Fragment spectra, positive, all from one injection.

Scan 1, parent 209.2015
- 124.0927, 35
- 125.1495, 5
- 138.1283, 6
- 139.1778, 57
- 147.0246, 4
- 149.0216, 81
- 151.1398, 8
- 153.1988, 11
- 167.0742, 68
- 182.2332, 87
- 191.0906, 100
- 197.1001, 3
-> Composition C13H25N2+; not identified further. This scan alone may not settle the call. Eluted at 25.2 min.

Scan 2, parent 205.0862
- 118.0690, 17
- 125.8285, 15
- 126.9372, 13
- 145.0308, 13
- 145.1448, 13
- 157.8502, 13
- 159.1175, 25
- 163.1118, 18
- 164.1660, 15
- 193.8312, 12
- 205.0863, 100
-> Ion formula probably C12H13O3+. This scan alone may not settle the call. Eluted at 25.2 min.

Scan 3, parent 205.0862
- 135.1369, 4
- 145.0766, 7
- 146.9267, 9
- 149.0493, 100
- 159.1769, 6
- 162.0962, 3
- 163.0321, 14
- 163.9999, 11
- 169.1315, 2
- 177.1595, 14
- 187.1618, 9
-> Ion formula probably C12H13O3+. This scan alone may not settle the call. Some main peaks are unassigned, so the spectrum may be mixed. Eluted at 25.2 min.

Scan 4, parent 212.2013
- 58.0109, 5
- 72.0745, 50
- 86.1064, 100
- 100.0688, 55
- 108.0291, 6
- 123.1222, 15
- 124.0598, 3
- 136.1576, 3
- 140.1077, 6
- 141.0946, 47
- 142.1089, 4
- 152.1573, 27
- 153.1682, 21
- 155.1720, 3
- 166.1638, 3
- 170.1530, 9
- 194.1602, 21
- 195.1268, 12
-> Ion formula probably C13H26NO+. Some main peaks are unassigned, so the spectrum may be mixed. Eluted at 25.3 min.

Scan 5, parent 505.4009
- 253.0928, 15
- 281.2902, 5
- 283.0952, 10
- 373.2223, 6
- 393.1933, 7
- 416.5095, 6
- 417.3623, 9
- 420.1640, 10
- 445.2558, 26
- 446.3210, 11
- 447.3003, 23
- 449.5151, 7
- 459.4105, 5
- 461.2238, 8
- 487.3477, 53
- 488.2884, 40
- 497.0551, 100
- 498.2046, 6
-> Ion formula probably C30H53N2O4+. This scan alone may not settle the call. Eluted at 25.4 min.

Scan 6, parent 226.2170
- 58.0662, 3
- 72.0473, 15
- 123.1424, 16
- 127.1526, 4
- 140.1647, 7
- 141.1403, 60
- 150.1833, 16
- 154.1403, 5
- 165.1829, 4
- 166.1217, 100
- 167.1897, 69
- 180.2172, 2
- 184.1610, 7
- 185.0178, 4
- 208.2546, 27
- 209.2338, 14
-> Ion formula probably C14H28NO+. This scan alone may not settle the call. Eluted at 25.4 min.

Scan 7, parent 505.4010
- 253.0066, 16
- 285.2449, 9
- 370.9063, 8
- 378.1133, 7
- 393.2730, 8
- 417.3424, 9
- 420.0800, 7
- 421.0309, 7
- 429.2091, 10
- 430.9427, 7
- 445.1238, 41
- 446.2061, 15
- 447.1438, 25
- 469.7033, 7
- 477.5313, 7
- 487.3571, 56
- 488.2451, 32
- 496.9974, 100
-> Ion formula probably C30H53N2O4+. This scan alone may not settle the call. Eluted at 25.5 min.

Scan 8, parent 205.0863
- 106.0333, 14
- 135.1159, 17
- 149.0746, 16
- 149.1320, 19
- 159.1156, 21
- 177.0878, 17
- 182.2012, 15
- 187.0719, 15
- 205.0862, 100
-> Ion formula probably C12H13O3+. This scan alone may not settle the call. Eluted at 25.5 min.

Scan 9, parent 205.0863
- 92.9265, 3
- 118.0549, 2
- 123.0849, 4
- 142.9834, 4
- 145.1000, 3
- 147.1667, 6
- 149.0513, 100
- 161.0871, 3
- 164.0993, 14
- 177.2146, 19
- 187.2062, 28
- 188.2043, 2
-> Reads as siloxane background ion. This scan alone may not settle the call. Eluted at 25.6 min.

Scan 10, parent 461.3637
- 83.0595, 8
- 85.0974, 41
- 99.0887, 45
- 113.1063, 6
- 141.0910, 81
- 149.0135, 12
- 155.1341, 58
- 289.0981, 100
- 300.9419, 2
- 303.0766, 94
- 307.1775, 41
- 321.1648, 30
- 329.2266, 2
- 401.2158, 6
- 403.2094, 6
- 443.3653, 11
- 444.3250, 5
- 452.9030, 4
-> Composition C29H49O4+; not identified further. This scan alone may not settle the call. Some main peaks are unassigned, so the spectrum may be mixed. Eluted at 25.6 min.

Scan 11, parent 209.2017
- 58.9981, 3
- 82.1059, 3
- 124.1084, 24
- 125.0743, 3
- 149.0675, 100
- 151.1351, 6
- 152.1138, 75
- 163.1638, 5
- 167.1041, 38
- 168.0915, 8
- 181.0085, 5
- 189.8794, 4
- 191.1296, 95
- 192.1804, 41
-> Composition C13H25N2+; not identified further. This scan alone may not settle the call. Eluted at 25.8 min.

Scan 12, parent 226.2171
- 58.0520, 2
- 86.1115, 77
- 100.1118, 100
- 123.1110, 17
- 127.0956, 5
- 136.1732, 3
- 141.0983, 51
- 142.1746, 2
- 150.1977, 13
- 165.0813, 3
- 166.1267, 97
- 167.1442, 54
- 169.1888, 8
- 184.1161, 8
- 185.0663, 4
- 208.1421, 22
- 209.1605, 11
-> Ion formula probably C14H28NO+. Eluted at 25.8 min.

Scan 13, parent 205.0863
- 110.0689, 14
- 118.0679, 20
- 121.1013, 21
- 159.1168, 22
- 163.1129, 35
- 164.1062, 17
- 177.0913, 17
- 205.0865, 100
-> Ion formula probably C12H13O3+. Eluted at 25.8 min.

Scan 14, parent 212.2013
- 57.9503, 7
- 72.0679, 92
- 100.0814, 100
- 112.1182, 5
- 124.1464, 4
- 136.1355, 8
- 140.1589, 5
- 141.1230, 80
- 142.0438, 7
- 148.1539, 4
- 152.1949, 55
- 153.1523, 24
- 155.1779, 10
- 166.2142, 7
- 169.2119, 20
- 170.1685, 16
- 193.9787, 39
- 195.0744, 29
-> Ion formula probably C13H26NO+. Some main peaks are unassigned, so the spectrum may be mixed. Eluted at 25.9 min.

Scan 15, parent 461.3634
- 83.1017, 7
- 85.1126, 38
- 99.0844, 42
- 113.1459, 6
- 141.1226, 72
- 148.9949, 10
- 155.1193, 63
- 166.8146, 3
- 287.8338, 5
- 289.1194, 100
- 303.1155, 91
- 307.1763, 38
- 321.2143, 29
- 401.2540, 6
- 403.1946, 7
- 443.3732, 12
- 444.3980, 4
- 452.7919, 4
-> Ion formula probably C29H49O4+. This scan alone may not settle the call. Some main peaks are unassigned, so the spectrum may be mixed. Eluted at 25.9 min.

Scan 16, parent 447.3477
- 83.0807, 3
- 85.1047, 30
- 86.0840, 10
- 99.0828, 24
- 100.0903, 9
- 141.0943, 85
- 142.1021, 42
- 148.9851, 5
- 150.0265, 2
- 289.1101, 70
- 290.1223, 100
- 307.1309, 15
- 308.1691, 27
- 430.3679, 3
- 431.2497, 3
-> Ion formula probably C28H47O4+. This scan alone may not settle the call. Some main peaks are unassigned, so the spectrum may be mixed. Eluted at 26.0 min.

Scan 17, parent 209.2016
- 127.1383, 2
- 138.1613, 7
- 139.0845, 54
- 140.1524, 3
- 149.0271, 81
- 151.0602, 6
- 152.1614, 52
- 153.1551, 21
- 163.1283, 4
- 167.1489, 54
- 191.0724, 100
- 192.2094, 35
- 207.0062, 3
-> Composition C13H25N2+; not identified further. This scan alone may not settle the call. Eluted at 26.0 min.

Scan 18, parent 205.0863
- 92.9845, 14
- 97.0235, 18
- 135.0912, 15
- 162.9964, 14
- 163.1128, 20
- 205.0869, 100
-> Ion formula probably C12H13O3+. Eluted at 26.0 min.

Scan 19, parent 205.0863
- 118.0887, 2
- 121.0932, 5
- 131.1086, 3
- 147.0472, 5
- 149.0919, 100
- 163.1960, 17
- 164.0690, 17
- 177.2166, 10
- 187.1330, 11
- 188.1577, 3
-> Ion formula probably C12H13O3+. This scan alone may not settle the call. Some main peaks are unassigned, so the spectrum may be mixed. Eluted at 26.1 min.

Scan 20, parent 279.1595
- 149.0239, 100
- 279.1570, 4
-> C16H23O4+; most likely C16H22O4 as [M+H]+. No structure assigned. Eluted at 26.1 min.
Peak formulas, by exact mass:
- m/z 149.0239 C8H5O3+ loss of C8H18O
- m/z 279.1570 C16H23O4+ (precursor)
Ranked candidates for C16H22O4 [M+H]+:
- Dibutyl phthalate, CCCCOC(=O)c1ccccc1C(=O)OCCCC: 34%
- Diisobutyl phthalate, CC(C)COC(=O)c1ccccc1C(=O)OCC(C)C: 5%
- Octyl hydrogen phthalate, CCCCCCCCOC(=O)c1ccccc1C(=O)O: 5%
- something else: 56%

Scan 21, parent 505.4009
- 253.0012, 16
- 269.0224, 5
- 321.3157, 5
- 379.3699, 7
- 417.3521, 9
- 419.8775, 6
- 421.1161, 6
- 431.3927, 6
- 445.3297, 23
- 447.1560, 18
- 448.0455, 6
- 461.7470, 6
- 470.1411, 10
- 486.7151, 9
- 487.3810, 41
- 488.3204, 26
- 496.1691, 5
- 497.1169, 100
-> Reads as siloxane background ion. This scan alone may not settle the call. Eluted at 26.2 min.

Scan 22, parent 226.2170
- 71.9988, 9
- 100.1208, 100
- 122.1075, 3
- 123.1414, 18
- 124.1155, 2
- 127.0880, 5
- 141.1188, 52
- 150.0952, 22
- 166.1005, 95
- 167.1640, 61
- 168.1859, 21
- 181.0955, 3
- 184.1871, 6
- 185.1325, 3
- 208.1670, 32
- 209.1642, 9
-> Ion formula probably C14H28NO+. This scan alone may not settle the call. Some main peaks are unassigned, so the spectrum may be mixed. Eluted at 26.3 min.

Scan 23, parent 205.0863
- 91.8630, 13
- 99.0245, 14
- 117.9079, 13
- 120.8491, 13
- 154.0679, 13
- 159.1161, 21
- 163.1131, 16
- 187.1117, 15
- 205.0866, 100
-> Composition C12H13O3+; not identified further. This scan alone may not settle the call. Eluted at 26.3 min.

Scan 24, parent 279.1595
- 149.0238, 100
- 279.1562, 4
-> Tentatively Dibutyl phthalate, CCCCOC(=O)c1ccccc1C(=O)OCCCC or a related isomer (C16H22O4, [M+H]+). Likely class: Benzene and substituted derivatives. Eluted at 26.3 min.
Peak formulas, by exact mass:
- m/z 149.0238 C8H5O3+ loss of C8H18O
- m/z 279.1562 C16H23O4+ (precursor)
Ranked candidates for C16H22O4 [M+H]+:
- Dibutyl phthalate, CCCCOC(=O)c1ccccc1C(=O)OCCCC: 37%
- Diisobutyl phthalate, CC(C)COC(=O)c1ccccc1C(=O)OCC(C)C: 7%
- Octyl hydrogen phthalate, CCCCCCCCOC(=O)c1ccccc1C(=O)O: 6%
- something else: 50%

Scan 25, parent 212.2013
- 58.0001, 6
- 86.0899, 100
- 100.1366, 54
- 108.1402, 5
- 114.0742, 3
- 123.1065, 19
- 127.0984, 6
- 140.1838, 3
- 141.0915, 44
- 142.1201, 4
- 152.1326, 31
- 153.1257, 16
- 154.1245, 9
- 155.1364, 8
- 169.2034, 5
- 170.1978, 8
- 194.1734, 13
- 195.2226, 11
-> Ion formula probably C13H26NO+. Some main peaks are unassigned, so the spectrum may be mixed. Eluted at 26.3 min.

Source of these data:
Mass spectrometer: LTQ Velos ETD
Preparation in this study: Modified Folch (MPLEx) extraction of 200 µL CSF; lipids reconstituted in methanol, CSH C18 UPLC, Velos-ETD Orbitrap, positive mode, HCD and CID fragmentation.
Run type: pooled QC
Method: lipidomics LC-MS/MS positive mode
Data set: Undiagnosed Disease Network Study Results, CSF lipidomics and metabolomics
